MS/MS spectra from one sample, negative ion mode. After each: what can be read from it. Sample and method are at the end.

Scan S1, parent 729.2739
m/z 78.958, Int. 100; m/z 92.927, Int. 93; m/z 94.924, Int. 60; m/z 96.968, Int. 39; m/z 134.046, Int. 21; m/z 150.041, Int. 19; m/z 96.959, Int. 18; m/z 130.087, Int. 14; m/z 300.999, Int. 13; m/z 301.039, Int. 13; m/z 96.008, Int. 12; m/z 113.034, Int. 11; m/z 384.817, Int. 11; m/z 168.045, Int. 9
Formula: undetermined. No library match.

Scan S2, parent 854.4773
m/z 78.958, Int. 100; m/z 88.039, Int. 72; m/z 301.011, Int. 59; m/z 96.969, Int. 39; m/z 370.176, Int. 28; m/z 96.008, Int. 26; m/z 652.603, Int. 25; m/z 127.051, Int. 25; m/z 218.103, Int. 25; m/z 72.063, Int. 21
Formula: undetermined. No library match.

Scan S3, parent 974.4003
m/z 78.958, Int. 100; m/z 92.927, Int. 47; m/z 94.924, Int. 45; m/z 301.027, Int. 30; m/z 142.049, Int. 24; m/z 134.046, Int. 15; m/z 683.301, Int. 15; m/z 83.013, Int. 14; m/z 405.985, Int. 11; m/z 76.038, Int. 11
Formula: undetermined. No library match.

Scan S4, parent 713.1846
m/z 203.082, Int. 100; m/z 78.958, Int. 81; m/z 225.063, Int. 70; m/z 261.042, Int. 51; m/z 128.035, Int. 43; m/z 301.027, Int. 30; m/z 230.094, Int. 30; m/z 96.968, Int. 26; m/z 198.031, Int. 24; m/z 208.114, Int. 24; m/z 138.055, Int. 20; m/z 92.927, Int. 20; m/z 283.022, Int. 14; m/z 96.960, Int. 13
Formula: undetermined. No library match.

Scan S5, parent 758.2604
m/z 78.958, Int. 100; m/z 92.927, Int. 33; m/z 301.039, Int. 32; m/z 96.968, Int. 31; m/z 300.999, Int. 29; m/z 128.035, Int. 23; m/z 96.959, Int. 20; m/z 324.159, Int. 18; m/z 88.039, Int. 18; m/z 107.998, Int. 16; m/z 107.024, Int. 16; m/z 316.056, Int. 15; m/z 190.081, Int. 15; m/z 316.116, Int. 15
Formula: undetermined. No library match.

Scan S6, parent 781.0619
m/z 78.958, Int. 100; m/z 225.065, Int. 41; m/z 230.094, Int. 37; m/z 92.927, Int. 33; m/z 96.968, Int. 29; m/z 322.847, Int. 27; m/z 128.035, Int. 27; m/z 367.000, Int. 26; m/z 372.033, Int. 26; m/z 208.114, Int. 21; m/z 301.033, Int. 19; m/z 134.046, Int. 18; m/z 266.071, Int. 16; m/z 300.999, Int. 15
Formula: undetermined. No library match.

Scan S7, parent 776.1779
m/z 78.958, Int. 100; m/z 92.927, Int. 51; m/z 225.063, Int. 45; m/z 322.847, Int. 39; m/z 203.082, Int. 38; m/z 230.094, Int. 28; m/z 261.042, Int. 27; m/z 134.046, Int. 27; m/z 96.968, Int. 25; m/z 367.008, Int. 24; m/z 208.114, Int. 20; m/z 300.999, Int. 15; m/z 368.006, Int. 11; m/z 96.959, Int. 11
Formula: undetermined. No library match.

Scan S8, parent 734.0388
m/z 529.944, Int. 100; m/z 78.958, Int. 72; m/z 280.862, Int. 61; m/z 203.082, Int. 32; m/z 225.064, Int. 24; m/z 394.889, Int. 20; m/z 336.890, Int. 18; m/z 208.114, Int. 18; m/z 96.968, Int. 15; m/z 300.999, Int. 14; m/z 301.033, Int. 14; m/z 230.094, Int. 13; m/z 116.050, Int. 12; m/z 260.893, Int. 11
Formula: undetermined. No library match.

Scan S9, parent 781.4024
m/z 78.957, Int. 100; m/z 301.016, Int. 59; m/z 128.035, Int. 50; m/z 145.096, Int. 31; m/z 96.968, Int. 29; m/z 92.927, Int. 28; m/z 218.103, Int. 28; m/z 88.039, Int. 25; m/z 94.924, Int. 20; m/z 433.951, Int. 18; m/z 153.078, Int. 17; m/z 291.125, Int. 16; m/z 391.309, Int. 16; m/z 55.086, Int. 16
Formula: undetermined. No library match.

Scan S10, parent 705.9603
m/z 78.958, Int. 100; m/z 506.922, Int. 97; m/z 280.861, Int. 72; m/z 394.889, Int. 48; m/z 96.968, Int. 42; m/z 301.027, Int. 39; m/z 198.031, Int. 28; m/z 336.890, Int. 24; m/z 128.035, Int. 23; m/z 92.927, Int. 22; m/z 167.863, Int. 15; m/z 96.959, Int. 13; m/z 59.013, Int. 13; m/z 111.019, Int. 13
Formula: undetermined. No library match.

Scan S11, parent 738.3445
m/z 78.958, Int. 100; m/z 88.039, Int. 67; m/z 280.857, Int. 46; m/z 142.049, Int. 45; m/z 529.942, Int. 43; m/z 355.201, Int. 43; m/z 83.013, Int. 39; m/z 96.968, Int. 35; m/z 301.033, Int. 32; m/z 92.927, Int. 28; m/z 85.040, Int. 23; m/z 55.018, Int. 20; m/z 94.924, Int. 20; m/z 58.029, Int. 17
Formula: undetermined. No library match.

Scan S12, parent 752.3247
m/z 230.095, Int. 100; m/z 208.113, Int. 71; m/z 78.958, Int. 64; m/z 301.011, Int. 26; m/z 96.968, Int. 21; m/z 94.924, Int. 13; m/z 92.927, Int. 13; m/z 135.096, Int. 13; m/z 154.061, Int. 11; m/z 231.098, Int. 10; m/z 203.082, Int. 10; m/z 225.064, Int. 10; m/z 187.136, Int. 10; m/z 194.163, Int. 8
Formula: undetermined. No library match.

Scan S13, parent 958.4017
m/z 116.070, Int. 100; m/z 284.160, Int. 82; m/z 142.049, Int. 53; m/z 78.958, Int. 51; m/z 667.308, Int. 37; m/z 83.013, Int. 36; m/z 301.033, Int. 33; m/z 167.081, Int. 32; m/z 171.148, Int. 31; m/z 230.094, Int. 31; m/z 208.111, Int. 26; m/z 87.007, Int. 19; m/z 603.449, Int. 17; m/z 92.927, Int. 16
Formula: undetermined. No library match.

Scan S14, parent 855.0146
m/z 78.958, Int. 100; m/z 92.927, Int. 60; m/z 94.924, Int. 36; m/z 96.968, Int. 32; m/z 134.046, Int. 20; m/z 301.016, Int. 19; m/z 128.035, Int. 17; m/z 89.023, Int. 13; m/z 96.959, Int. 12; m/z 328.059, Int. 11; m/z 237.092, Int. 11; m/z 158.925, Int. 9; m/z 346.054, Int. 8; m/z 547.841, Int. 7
Formula: undetermined. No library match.

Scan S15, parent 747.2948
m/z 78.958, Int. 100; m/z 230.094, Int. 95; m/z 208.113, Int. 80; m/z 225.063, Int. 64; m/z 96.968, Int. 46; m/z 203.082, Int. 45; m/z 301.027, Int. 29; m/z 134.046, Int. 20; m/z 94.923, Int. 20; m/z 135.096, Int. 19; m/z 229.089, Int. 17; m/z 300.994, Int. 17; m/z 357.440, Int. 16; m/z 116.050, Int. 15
Formula: undetermined. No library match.

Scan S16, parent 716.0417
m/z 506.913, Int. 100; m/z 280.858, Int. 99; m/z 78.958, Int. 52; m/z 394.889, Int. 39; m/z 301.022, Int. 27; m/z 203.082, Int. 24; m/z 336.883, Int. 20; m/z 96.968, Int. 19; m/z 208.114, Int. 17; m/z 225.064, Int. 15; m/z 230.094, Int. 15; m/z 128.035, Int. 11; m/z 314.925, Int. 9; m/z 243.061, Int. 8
Formula: undetermined. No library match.

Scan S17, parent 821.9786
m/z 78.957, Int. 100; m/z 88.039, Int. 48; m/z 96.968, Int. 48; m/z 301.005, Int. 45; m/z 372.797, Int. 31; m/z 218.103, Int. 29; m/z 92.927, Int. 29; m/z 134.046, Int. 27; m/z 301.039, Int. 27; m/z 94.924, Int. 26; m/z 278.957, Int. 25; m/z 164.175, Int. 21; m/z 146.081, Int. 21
Formula: undetermined. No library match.

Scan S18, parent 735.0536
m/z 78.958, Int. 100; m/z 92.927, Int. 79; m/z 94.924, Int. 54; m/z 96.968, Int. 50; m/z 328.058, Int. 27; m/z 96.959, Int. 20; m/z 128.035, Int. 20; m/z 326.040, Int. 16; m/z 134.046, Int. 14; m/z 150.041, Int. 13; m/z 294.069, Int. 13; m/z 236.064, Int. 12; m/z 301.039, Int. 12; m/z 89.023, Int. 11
Formula: undetermined. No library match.

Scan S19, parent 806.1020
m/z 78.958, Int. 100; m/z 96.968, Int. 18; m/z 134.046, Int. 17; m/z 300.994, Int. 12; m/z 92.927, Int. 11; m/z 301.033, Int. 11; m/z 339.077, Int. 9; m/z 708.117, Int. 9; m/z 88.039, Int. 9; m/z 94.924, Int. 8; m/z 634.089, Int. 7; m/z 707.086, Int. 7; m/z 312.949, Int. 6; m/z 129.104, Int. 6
Ion formula probably C23H35N7O17P3S-. A better scan would help confirm this. (p = 0.72).
Possible structures for C23H36N7O17P3S [M-H]- (probability): CC(=O)SC=CNC(=O)CCNC(=O)C(O)C(C)(C)COP(=O)(O)OP(=O)(O)OCC1OC(n2cnc3c(N)ncnc32)C(O)C1OP(=O)(O)O: 10%; CC(=O)SCCNC(=O)CCNC(=O)C(O)C(C)(C)COP(=O)(O)OP(=O)(O)OCC1OC(n2cnc3c(N)ncnc32)C(O)=C1OP(=O)(O)O: 3%; C=CC(=O)SCCNC(=O)CCNC(=O)C(O)C(C)(C)OP(=O)(O)OP(=O)(O)OCC1OC(n2cnc3c(N)ncnc32)C(O)C1OP(=O)(O)O: 3%; none of these: 84%
Peaks: 708.117 C19H33N7O16P3- (loss of C4H2OS); 96.968 H2O4P-; 88.039 C3H6NO2-; 78.958 O3P-

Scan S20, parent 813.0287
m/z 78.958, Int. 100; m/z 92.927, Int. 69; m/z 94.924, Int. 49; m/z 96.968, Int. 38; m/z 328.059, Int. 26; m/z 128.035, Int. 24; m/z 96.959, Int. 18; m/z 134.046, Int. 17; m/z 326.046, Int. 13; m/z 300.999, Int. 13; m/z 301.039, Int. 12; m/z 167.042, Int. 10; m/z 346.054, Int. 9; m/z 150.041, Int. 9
Formula: undetermined. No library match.

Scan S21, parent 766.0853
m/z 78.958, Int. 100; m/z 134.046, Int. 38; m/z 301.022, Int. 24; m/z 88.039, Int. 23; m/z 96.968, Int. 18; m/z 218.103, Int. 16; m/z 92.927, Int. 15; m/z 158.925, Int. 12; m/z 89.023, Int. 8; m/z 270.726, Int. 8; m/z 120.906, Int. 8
Formula: undetermined. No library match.

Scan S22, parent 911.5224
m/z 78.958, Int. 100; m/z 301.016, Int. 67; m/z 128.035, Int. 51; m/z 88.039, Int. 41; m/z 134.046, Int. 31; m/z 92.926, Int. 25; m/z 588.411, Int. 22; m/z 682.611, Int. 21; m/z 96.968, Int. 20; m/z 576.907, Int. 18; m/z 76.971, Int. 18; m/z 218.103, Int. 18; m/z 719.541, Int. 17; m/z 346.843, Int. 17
Formula: undetermined. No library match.

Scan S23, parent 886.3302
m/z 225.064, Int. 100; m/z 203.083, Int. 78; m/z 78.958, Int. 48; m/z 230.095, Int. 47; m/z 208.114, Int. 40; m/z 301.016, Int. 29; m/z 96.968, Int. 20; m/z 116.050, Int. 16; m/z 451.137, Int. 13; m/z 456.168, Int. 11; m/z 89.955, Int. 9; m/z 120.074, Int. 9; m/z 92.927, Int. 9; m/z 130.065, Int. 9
Formula: undetermined. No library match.

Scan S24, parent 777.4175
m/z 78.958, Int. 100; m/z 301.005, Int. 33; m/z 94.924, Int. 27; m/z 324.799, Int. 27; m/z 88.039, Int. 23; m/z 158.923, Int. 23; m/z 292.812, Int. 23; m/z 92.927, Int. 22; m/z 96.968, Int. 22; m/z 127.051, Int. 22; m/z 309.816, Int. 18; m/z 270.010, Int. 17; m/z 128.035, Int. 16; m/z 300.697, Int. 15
Formula: undetermined. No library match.

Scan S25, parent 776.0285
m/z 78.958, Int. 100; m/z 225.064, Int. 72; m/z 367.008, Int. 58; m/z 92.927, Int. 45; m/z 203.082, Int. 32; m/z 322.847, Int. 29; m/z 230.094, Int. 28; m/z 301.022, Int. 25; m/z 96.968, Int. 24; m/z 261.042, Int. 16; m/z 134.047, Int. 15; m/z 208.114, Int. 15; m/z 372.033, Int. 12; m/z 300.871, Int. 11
Formula: undetermined. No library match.

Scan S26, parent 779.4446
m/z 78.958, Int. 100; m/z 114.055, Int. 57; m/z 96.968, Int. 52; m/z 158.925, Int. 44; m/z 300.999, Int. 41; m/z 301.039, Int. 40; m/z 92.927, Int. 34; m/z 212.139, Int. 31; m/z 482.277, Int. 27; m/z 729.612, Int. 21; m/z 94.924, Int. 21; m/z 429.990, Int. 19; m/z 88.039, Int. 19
Formula: undetermined. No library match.

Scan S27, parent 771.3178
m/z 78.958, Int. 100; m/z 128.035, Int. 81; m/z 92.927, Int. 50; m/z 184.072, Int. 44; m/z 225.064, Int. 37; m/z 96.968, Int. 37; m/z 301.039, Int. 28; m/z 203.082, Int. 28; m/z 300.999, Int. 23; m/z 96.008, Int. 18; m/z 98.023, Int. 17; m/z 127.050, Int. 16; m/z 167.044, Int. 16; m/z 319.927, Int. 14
Formula: undetermined. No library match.

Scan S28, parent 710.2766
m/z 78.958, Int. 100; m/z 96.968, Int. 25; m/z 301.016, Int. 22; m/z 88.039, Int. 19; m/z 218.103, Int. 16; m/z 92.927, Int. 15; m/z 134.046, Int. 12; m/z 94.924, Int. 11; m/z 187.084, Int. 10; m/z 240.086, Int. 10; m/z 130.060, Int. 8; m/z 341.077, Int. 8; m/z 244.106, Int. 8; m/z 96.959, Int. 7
Formula: undetermined. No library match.

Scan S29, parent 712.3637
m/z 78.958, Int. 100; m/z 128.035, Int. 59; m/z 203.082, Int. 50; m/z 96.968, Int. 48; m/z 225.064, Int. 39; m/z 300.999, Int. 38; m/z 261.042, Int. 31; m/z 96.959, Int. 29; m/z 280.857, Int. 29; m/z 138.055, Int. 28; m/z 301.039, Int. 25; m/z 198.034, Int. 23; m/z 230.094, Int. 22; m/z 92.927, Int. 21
Formula: undetermined. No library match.

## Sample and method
Source given for the study: Rattus norvegicus
Mass spectrometer: Thermo Q Exactive HF-X Orbitrap
Method: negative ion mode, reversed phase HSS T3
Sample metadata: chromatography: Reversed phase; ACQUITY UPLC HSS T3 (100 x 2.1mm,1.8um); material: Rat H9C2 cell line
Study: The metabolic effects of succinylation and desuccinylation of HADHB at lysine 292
